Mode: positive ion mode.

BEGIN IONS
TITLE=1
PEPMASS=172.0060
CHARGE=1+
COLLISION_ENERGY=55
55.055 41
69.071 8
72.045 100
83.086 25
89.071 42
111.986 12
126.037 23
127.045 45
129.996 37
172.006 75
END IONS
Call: Precursor loses C2H2O to 129.996, C2H4O2 to 111.986. Elutes at 203 s.

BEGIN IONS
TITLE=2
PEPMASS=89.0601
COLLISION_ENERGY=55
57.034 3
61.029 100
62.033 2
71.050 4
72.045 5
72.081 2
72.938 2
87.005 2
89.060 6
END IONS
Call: Likely formula C4H8O2 ([M+H]+, ion C4H9O2+). Elutes at 203 s.
Ranked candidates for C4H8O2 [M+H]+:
  Ethyl acetate, CCOC(C)=O: 41%
  2-methoxy-3-methyloxirane, COC1OC1C: 5%
  2-methyloxetan-2-ol, CC1(O)CCO1: 4%
  none of these: 50%

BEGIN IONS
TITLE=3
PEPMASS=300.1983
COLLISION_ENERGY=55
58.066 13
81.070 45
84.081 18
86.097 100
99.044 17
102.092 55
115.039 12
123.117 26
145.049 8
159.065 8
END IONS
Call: Likely multiply charged ion. Another ion of the same compound would help confirm this. The spectrum may be mixed. Elutes at 204 s.

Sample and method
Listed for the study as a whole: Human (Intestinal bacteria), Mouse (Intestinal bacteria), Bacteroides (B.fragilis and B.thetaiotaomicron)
Mass spectrometer: Thermo Q-Exactive HF
Study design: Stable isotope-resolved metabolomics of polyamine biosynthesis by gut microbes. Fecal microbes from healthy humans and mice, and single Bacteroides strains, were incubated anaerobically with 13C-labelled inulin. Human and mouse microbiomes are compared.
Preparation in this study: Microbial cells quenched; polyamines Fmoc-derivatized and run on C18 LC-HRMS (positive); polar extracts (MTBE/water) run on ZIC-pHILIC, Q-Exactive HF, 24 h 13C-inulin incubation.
This injection: treatment: 13C-labelled inulin tracer; material: culture medium supernatant; method: Fmoc-derivatization-LC-HRMS; time: 24 h
Data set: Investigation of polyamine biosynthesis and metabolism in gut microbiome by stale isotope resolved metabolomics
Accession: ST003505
